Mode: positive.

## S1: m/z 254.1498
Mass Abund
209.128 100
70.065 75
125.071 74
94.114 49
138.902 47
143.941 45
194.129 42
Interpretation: Ion formula C12H20N3O3+; adduct and structure open. This scan alone may not settle the call. Eluted at 606 s. Energy setting: 50.
Peak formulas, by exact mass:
- m/z 70.065 C4H8N+
- m/z 125.071 C6H9N2O+
- m/z 194.129 C10H16N3O+ (C2H4O2 lost)
- m/z 209.128 C11H17N2O2+ (CH3NO lost)

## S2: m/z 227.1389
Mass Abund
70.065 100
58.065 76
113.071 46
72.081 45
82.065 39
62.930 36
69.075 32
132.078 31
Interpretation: Likely formula C11H18N2O3 ([M+H]+, ion C11H19N2O3+). Eluted at 607 s. Energy setting: 50.
Peak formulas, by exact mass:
- m/z 58.065 C3H8N+
- m/z 70.065 C4H8N+
- m/z 72.081 C4H10N+
- m/z 82.065 C5H8N+
- m/z 113.071 C5H9N2O+

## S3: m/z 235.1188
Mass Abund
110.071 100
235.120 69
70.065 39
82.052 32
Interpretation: [M+H]+ of C11H14N4O2, probably Cyclo(his-pro), O=C1C(Cc2cnc[nH]2)N=C(O)C2CCCN12. Eluted at 607 s. Energy setting: 50.
Peak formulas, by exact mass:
- m/z 70.065 C4H8N+ pyrrolinium (proline/pyrrolidine immonium)
- m/z 110.071 C5H8N3+ histidine immonium
- m/z 235.120 C11H15N4O2+ precursor
Structure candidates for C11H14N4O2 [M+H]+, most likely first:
- Cyclo(his-pro), O=C1C(Cc2cnc[nH]2)N=C(O)C2CCCN12, p=85%
- not listed, p=15%

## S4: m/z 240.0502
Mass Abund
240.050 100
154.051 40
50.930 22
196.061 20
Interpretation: Likely formula C10H9NO6 ([M+H]+, ion C10H10NO6+). This scan alone may not settle the call. Eluted at 607 s. Energy setting: 50.
Peak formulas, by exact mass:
- m/z 154.051 C7H8NO3+ (C3H2O3 lost)
- m/z 196.061 C9H10NO4+ (CO2 lost)
- m/z 240.050 C10H10NO6+ precursor

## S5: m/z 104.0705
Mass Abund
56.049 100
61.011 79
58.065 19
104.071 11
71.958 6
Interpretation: Likely formula C4H9NO2 ([M+H]+, ion C4H10NO2+). Eluted at 607 s. Energy setting: 50.
Peak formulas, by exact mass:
- m/z 56.049 C3H6N+ (CH4O2 lost)
- m/z 58.065 C3H8N+ (CH2O2 lost)
- m/z 104.071 C4H10NO2+ precursor
Structure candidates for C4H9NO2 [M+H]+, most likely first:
- (3-aminooxetan-3-yl)methanol, NC1(CO)COC1, p=11%
- not listed, p=89%

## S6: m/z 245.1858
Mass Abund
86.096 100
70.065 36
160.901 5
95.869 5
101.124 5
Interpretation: Likely formula C12H24N2O3 ([M+H]+, ion C12H25N2O3+). Likely class: Carboxylic acids and derivatives. Eluted at 607 s. Energy setting: 50.
Peak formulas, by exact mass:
- m/z 70.065 C4H8N+
- m/z 86.096 C5H12N+
Structure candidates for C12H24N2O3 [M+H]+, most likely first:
- H-Leu-Ile-OH, CCC(C)C(NC(=O)C(N)CC(C)C)C(=O)O, p=18%
- not listed, p=82%

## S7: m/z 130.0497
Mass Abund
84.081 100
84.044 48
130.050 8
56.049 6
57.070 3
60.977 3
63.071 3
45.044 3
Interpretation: Ion formula C5H8NO3+; adduct and structure open. Some main peaks are unassigned, so the spectrum may be mixed. The spectrum may be mixed. Eluted at 607 s. Energy setting: 50.

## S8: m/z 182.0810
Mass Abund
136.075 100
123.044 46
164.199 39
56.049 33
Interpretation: Likely formula C9H11NO3 ([M+H]+, ion C9H12NO3+). Eluted at 608 s. Energy setting: 50.
Peak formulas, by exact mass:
- m/z 56.049 C3H6N+
- m/z 123.044 C7H7O2+ (C2H5NO lost)
- m/z 136.075 C8H10NO+ (CH2O2 lost)
Structure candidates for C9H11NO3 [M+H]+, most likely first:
- o-Tyrosine, NC(Cc1ccccc1O)C(=O)O, p=26%
- 3-Hydroxyphenylalanine, NC(Cc1cccc(O)c1)C(=O)O, p=3%
- not listed, p=71%

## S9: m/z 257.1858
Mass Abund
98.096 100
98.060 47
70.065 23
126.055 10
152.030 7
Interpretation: Best ion formula, uncertain: C13H25N2O3+. The spectrum may be mixed. Eluted at 608 s. Energy setting: 50.
Peak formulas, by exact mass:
- m/z 70.065 C4H8N+
- m/z 98.060 C5H8NO+
- m/z 98.096 C6H12N+
- m/z 126.055 C6H8NO2+

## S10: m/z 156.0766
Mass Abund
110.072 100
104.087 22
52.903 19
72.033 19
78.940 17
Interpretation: Likely formula C6H9N3O2 ([M+H]+, ion C6H10N3O2+). Eluted at 608 s. Energy setting: 50.
Peak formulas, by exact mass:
- m/z 110.072 C5H8N3+ (CH2O2 lost)
Structure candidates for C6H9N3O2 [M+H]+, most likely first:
- histidine, NC(Cc1c[nH]cn1)C(=O)O, p=26%
- Cc1ncc(N)n1CC(=O)O (in silico), p=3%
- 3-(1-Pyrazolyl)-alanine, NC(Cn1cccn1)C(=O)O, p=3%
- not listed, p=68%

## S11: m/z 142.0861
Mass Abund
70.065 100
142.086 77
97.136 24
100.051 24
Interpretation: Likely formula C7H11NO2 ([M+H]+, ion C7H12NO2+). Eluted at 608 s. Energy setting: 50.
Peak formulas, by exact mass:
- m/z 70.065 C4H8N+ (C3H4O2 lost)
- m/z 142.086 C7H12NO2+ precursor

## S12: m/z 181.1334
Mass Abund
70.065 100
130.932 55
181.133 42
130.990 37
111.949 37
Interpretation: Best ion formula, uncertain: C10H17N2O+. Eluted at 608 s. Energy setting: 50.

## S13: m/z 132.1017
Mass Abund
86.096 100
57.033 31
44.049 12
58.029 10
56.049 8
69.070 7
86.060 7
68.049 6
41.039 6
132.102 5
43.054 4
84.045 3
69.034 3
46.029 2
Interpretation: [M+H]+ of C6H13NO2; probably Leucine, CC(C)CC(N)C(=O)O or a near isomer. Eluted at 608 s. Energy setting: 50.
Peak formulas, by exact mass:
- m/z 41.039 C3H5+ (C3H9NO2 lost)
- m/z 44.049 C2H6N+ (C4H8O2 lost)
- m/z 56.049 C3H6N+ (C3H8O2 lost)
- m/z 57.033 C3H5O+ (C3H9NO lost)
- m/z 58.029 C2H4NO+ (C4H10O lost)
- m/z 68.049 C4H6N+ (C2H8O2 lost)
- m/z 69.070 C5H9+ (CH5NO2 lost)
- m/z 86.060 C4H8NO+ (C2H6O lost)
- m/z 86.096 C5H12N+ (CH2O2 lost)
- m/z 132.102 C6H14NO2+ precursor
Structure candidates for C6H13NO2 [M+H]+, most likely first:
- Leucine, CC(C)CC(N)C(=O)O, p=83%
- not listed, p=17%

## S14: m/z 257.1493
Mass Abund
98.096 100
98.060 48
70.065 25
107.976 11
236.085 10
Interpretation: Likely formula C12H20N2O4 ([M+H]+, ion C12H21N2O4+). Eluted at 609 s. Energy setting: 50.
Peak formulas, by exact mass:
- m/z 70.065 C4H8N+
- m/z 98.060 C5H8NO+
- m/z 98.096 C6H12N+
Structure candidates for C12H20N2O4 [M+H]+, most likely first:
- CCC(C)C(NC(=O)CN1CCCC1=O)C(=O)O, p=10%
- CC(C)CC(NC(=O)C1CCCN1C=O)C(=O)O (in silico), p=6%
- CCC(C)C(NC(=O)C1CCCN1C=O)C(=O)O (in silico), p=5%
- CC(C)CC(NC(=O)CN1CCCC1=O)C(=O)O, p=3%
- not listed, p=76%

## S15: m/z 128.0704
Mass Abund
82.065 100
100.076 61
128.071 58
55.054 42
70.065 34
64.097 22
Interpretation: Likely formula C6H9NO2 ([M+H]+, ion C6H10NO2+). Eluted at 609 s. Energy setting: 50.
Peak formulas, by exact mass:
- m/z 55.054 C4H7+ (C2H3NO2 lost)
- m/z 70.065 C4H8N+ (C2H2O2 lost)
- m/z 82.065 C5H8N+ (CH2O2 lost)
- m/z 100.076 C5H10NO+ (CO lost)
- m/z 128.071 C6H10NO2+ precursor

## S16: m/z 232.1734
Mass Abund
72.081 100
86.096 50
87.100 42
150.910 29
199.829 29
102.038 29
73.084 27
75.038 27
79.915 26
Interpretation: Ion formula C11H23N2O3+; adduct and structure open. The selected precursor is its M+1 isotope peak. Eluted at 609 s. Energy setting: 50.

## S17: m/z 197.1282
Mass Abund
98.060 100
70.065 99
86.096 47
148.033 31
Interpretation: Likely formula C10H16N2O2 ([M+H]+, ion C10H17N2O2+). Eluted at 609 s. Energy setting: 50.
Peak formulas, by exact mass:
- m/z 70.065 C4H8N+
- m/z 86.096 C5H12N+
- m/z 98.060 C5H8NO+ (C5H9NO lost)

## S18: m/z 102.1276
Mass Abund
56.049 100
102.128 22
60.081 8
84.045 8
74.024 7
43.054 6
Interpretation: Ion formula C6H16N+; adduct and structure open. The spectrum may be mixed. Eluted at 609 s. Energy setting: 50.

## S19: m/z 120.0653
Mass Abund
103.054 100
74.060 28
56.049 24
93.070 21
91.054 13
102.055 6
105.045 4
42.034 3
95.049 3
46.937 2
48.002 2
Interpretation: Ion formula C4H10NO3+; adduct and structure open. Eluted at 609 s. Energy setting: 50.

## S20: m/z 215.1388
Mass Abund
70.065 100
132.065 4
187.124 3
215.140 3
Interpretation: Likely formula C10H18N2O3 ([M+H]+, ion C10H19N2O3+). Likely class: Carboxylic acids and derivatives. Eluted at 609 s. Energy setting: 50.
Peak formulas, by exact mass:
- m/z 70.065 C4H8N+
- m/z 215.140 C10H19N2O3+ precursor
Structure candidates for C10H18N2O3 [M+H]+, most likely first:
- H-Pro-Val-OH, CC(C)C(NC(=O)C1CCCN1)C(=O)O, p=23%
- Valylproline, CC(C)C(N)C(=O)N1CCCC1C(=O)O, p=3%
- not listed, p=74%

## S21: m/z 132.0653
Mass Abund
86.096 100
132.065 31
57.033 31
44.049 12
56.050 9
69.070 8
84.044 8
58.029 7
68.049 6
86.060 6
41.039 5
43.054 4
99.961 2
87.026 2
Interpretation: Ion formula C5H10NO3+; adduct and structure open. Some main peaks are unassigned, so the spectrum may be mixed. The spectrum may be mixed. Eluted at 609 s. Energy setting: 50.

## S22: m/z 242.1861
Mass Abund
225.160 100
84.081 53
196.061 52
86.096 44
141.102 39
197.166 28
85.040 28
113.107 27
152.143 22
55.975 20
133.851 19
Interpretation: Likely formula C12H23N3O2 ([M+H]+, ion C12H24N3O2+). Eluted at 609 s. Energy setting: 50.
Peak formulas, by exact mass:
- m/z 84.081 C5H10N+
- m/z 85.040 C3H5N2O+
- m/z 86.096 C5H12N+
- m/z 113.107 C6H13N2+
- m/z 141.102 C7H13N2O+
- m/z 152.143 C10H18N+ (C2H6N2O2 lost)
- m/z 225.160 C12H21N2O2+ (NH3 lost)
Structure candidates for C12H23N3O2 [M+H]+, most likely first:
- 3-(4-aminobutyl)-6-(2-methylpropyl)piperazine-2,5-dione, CC(C)CC1NC(=O)C(CCCCN)NC1=O, p=34%
- 3-(4-aminobutyl)-6-[(2S)-butan-2-yl]piperazine-2,5-dione, CCC(C)C1NC(=O)C(CCCCN)NC1=O (in silico), p=12%
- not listed, p=54%

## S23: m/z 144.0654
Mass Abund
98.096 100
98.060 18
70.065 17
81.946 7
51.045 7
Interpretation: Best ion formula, uncertain: C6H10NO3+. Some main peaks are unassigned, so the spectrum may be mixed. The spectrum may be mixed. Eluted at 609 s. Energy setting: 50.

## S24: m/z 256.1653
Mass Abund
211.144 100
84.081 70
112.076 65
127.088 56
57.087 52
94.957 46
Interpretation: Best ion formula, uncertain: C12H22N3O3+. Eluted at 610 s. Energy setting: 50.
Peak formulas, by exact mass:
- m/z 84.081 C5H10N+
- m/z 112.076 C6H10NO+
- m/z 211.144 C11H19N2O2+ (CH3NO lost)

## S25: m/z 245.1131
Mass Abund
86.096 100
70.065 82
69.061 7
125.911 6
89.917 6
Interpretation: Ion formula C10H17N2O5+; adduct and structure open. This scan alone may not settle the call. The spectrum may be mixed. Eluted at 611 s. Energy setting: 50.
Peak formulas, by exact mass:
- m/z 70.065 C4H8N+
- m/z 86.096 C5H12N+
Structure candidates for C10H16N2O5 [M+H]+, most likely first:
- Prolylglutamic acid, O=C(O)CCC(NC(=O)C1CCCN1)C(=O)O, p=30%
- not listed, p=70%

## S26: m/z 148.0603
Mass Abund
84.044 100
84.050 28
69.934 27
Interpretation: Likely formula C5H9NO4 ([M+H]+, ion C5H10NO4+). The spectrum may be mixed. Eluted at 611 s. Energy setting: 50.
Peak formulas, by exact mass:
- m/z 84.044 C4H6NO+ (CH2O2 + H2O lost)
Structure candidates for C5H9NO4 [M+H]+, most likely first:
- glutamic acid, NC(CCC(=O)O)C(=O)O, p=32%
- not listed, p=68%

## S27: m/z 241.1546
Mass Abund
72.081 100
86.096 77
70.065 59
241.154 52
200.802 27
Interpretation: Best ion formula, uncertain: C12H21N2O3+. Eluted at 611 s. Energy setting: 50.
Peak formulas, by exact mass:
- m/z 70.065 C4H8N+
- m/z 72.081 C4H10N+
- m/z 86.096 C5H12N+
- m/z 241.154 C12H21N2O3+ precursor

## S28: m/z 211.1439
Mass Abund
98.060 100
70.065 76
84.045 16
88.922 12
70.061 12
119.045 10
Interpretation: Tentatively Cyclo(proline-leucine), CC(C)CC1NC(=O)C2CCCN2C1=O or a related isomer (C11H18N2O2, [M+H]+). Eluted at 611 s. Energy setting: 50.
Peak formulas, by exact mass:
- m/z 70.065 C4H8N+
- m/z 84.045 C4H6NO+
- m/z 98.060 C5H8NO+
Structure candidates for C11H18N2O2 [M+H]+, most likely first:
- Cyclo(proline-leucine), CC(C)CC1NC(=O)C2CCCN2C1=O, p=24%
- not listed, p=76%

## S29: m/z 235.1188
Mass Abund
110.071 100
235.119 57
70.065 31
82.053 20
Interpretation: [M+H]+ of C11H14N4O2, probably Cyclo(his-pro), O=C1C(Cc2cnc[nH]2)N=C(O)C2CCCN12. Likely class: Carboxylic acids and derivatives. Eluted at 611 s. Energy setting: 50.
Peak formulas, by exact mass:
- m/z 70.065 C4H8N+ pyrrolinium (proline/pyrrolidine immonium)
- m/z 110.071 C5H8N3+ histidine immonium
- m/z 235.119 C11H15N4O2+ precursor
Structure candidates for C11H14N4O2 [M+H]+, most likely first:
- Cyclo(his-pro), O=C1C(Cc2cnc[nH]2)N=C(O)C2CCCN12, p=85%
- not listed, p=15%

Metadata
Organism: Escherichia coli
Instrument: Thermo Orbitrap Exploris 240
Dose: 4x MIC
Strain: clinical isolate
Material: culture supernatant
Time: 4 h
Data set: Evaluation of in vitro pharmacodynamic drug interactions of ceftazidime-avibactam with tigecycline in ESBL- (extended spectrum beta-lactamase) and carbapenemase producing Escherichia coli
